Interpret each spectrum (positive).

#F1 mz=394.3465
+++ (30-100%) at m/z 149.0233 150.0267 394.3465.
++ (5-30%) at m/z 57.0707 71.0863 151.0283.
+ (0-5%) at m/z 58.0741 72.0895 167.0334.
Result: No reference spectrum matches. No formula scored well. Small ions: 71.0863 C5H11+, 57.0707 C4H9+. RT 53.7 min.

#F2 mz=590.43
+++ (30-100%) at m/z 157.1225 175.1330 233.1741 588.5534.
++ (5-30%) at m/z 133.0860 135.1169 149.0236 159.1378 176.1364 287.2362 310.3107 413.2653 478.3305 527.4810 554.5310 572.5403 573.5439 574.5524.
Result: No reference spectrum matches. No formula scored well. Small ions: 135.1169 C10H15+. RT 53.6 min.

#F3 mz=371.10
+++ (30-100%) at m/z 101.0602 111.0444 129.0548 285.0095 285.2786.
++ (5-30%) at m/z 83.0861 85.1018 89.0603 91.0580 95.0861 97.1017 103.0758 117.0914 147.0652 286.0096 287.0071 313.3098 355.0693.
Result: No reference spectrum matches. No formula scored well. Small ions: 129.0548 C6H9O3+, 117.0914 C6H13O2+, 111.0444 C6H7O2+, 103.0758 C5H11O2+, 101.0602 C5H9O2+, 97.1017 C7H13+, 95.0861 C7H11+, 89.0603 C4H9O2+, 85.1018 C6H13+, 83.0861 C6H11+. Often a marker: 89.0603 (polyethylene glycol unit); isomers are possible. RT 53.9 min.

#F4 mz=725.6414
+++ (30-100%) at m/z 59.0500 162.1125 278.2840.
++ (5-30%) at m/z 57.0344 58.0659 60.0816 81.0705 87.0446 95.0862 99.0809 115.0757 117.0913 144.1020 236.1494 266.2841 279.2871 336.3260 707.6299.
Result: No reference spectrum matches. No formula scored well. Small ions: 117.0913 C6H13O2+, 115.0757 C6H11O2+, 99.0809 C6H11O+, 95.0862 C7H11+, 87.0446 C4H7O2+, 81.0705 C6H9+, 60.0816 C3H10N+, 59.0500 C3H7O+, 58.0659 C3H8N+. RT 53.8 min.

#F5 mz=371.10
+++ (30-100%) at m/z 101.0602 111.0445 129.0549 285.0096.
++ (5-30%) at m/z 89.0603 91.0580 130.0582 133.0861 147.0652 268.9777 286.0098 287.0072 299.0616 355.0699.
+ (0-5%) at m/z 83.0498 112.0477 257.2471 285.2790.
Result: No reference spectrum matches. No formula scored well. Small ions: 129.0549 C6H9O3+, 111.0445 C6H7O2+, 101.0602 C5H9O2+, 89.0603 C4H9O2+. RT 53.7 min.

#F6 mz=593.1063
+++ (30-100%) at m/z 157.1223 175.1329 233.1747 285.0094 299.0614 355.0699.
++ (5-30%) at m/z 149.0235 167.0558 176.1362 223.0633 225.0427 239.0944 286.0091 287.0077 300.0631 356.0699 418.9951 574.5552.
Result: Likely siloxane background ion. RT 53.6 min.

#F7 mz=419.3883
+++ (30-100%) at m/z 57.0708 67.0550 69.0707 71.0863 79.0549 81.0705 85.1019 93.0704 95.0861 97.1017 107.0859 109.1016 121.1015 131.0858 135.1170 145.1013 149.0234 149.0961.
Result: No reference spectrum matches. No formula scored well. Small ions: 145.1013 C11H13+, 135.1170 C10H15+, 131.0858 C10H11+, 121.1015 C9H13+, 109.1016 C8H13+, 107.0859 C8H11+, 97.1017 C7H13+, 95.0861 C7H11+, 93.0704 C7H9+, 85.1019 C6H13+, 81.0705 C6H9+, 79.0549 C6H7+, 71.0863 C5H11+, 69.0707 C5H9+, 67.0550 C5H7+. RT 53.7 min.

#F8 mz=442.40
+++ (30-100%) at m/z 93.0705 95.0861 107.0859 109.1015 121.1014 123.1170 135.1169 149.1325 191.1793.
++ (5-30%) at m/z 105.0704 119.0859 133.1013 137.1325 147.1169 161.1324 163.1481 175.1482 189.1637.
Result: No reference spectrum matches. No formula scored well. Small ions: 149.1325 C11H17+, 147.1169 C11H15+, 137.1325 C10H17+, 135.1169 C10H15+, 123.1170 C9H15+, 121.1014 C9H13+, 119.0859 C9H11+, 109.1015 C8H13+, 107.0859 C8H11+, 105.0704 C8H9+, 95.0861 C7H11+, 93.0705 C7H9+. RT 53.9 min.

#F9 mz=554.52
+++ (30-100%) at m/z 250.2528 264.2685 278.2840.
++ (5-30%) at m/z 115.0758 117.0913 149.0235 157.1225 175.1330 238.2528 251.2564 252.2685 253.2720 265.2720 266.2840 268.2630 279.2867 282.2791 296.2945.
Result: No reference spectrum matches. No formula scored well. Small ions: 117.0913 C6H13O2+, 115.0758 C6H11O2+. RT 53.5 min.

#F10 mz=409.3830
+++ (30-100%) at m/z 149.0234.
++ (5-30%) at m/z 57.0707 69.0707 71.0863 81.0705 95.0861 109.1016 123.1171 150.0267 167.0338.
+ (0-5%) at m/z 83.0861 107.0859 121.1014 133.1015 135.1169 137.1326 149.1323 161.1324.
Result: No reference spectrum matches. No formula scored well. Small ions: 123.1171 C9H15+, 109.1016 C8H13+, 95.0861 C7H11+, 81.0705 C6H9+, 71.0863 C5H11+, 69.0707 C5H9+. RT 53.6 min.

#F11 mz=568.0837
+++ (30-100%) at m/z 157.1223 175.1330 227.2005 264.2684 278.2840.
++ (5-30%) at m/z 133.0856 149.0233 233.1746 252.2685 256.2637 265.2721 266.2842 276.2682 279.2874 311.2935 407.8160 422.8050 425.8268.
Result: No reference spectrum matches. No formula scored well. RT 53.7 min.

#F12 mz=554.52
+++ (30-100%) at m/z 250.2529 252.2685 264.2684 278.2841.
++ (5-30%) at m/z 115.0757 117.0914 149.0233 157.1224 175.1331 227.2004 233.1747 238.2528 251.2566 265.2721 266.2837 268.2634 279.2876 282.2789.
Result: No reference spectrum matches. No formula scored well. Small ions: 117.0914 C6H13O2+, 115.0757 C6H11O2+. RT 53.7 min.

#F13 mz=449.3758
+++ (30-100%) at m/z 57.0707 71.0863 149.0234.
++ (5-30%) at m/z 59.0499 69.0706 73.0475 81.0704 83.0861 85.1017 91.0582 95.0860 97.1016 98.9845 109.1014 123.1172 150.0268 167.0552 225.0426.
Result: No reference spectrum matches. No formula scored well. Small ions: 123.1172 C9H15+, 109.1014 C8H13+, 97.1016 C7H13+, 95.0860 C7H11+, 85.1017 C6H13+, 83.0861 C6H11+, 81.0704 C6H9+, 71.0863 C5H11+, 69.0706 C5H9+, 59.0499 C3H7O+, 57.0707 C4H9+. RT 53.8 min.

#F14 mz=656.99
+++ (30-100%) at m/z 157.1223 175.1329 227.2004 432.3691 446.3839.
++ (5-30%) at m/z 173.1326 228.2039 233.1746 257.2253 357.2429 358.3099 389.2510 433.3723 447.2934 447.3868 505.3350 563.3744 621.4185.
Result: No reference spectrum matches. No formula scored well. Small ions: 173.1326 C13H17+. RT 53.8 min.

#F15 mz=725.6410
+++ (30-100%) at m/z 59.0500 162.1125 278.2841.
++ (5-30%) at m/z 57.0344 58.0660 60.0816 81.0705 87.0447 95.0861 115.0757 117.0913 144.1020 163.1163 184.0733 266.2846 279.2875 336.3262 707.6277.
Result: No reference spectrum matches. No formula scored well. Small ions: 117.0913 C6H13O2+, 115.0757 C6H11O2+, 95.0861 C7H11+, 87.0447 C4H7O2+, 81.0705 C6H9+, 60.0816 C3H10N+, 59.0500 C3H7O+, 58.0660 C3H8N+. RT 53.6 min.

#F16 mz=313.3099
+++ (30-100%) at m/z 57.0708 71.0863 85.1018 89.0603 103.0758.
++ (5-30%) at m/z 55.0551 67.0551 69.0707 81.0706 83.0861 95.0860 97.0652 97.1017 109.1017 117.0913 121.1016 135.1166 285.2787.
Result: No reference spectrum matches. No formula scored well. Small ions: 117.0913 C6H13O2+, 109.1017 C8H13+, 103.0758 C5H11O2+, 97.1017 C7H13+, 97.0652 C6H9O+, 95.0860 C7H11+, 89.0603 C4H9O2+, 85.1018 C6H13+, 83.0861 C6H11+, 81.0706 C6H9+, 71.0863 C5H11+, 69.0707 C5H9+, 67.0551 C5H7+. Often a marker: 89.0603 (polyethylene glycol unit); isomers are possible. RT 53.8 min.

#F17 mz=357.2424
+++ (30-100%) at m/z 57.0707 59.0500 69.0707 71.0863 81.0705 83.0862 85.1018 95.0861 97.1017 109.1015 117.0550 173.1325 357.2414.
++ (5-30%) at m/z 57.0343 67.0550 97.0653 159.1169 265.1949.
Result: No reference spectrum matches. No formula scored well. Small ions: 159.1169 C12H15+, 117.0550 C5H9O3+, 109.1015 C8H13+, 97.1017 C7H13+, 97.0653 C6H9O+, 95.0861 C7H11+, 85.1018 C6H13+, 83.0862 C6H11+, 81.0705 C6H9+, 71.0863 C5H11+, 69.0707 C5H9+, 67.0550 C5H7+, 59.0500 C3H7O+, 57.0707 C4H9+, 57.0343 C3H5O+. RT 53.6 min.

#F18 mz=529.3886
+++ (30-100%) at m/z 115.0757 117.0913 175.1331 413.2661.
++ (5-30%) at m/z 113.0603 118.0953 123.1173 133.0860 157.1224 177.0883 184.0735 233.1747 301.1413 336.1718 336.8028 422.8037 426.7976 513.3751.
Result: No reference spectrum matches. No formula scored well. Small ions: 123.1173 C9H15+, 117.0913 C6H13O2+, 115.0757 C6H11O2+, 113.0603 C6H9O2+. RT 53.7 min.

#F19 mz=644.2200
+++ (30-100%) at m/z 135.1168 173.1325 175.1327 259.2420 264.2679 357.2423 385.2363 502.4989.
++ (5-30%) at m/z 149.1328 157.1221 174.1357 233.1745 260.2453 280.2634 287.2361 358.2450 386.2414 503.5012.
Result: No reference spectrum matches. No formula scored well. Small ions: 149.1328 C11H17+, 135.1168 C10H15+. RT 53.5 min.

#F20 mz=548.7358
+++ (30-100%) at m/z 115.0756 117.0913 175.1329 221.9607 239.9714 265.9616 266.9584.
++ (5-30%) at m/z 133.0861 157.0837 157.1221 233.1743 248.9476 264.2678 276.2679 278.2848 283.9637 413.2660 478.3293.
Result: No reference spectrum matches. No formula scored well. Small ions: 117.0913 C6H13O2+, 115.0756 C6H11O2+. RT 53.8 min.

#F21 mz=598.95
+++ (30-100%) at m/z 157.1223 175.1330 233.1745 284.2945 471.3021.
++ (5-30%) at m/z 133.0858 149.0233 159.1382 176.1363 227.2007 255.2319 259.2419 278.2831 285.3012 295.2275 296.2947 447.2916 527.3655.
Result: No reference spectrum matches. No formula scored well. RT 53.9 min.

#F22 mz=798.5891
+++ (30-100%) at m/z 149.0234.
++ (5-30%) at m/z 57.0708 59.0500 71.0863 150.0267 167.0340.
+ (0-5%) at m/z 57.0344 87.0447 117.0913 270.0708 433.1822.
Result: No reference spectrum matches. No formula scored well. Small ions: 71.0863 C5H11+, 59.0500 C3H7O+. RT 53.8 min.

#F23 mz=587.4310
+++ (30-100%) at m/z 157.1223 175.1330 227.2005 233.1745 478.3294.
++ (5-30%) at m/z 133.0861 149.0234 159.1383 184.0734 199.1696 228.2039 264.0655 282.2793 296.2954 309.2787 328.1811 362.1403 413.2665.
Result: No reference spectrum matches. No formula scored well. Small ions: 159.1383 C9H19O2+. RT 53.7 min.

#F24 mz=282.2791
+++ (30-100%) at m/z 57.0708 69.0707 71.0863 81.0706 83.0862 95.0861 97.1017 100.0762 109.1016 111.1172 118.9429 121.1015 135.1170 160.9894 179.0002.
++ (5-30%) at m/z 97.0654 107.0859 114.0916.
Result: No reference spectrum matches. No formula scored well. Small ions: 114.0916 C6H12NO+, 111.1172 C8H15+, 109.1016 C8H13+, 100.0762 C5H10NO+, 97.1017 C7H13+, 97.0654 C6H9O+, 95.0861 C7H11+, 83.0862 C6H11+, 81.0706 C6H9+, 71.0863 C5H11+, 69.0707 C5H9+. RT 53.5 min.

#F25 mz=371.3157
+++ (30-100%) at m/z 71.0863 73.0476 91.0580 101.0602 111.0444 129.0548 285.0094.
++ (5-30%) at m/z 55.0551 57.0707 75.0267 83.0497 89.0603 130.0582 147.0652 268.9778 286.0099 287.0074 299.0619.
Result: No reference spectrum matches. No formula scored well. Small ions: 129.0548 C6H9O3+, 111.0444 C6H7O2+, 101.0602 C5H9O2+, 89.0603 C4H9O2+, 83.0497 C5H7O+, 71.0863 C5H11+, 57.0707 C4H9+, 55.0551 C4H7+. Often a marker: 89.0603 (polyethylene glycol unit); isomers are possible. RT 53.5 min.

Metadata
Species: Entotheonella (enriched from Theonella swinhoei)
Instrument: Q Exactive
Study design: Extracts of the marine sponge Theonella swinhoei (yellow chemotype) were compared with extracts of Entotheonella-enriched cell fractions obtained by differential centrifugation. The aim was to show which sponge natural products are associated with the Entotheonella symbiont.
Project: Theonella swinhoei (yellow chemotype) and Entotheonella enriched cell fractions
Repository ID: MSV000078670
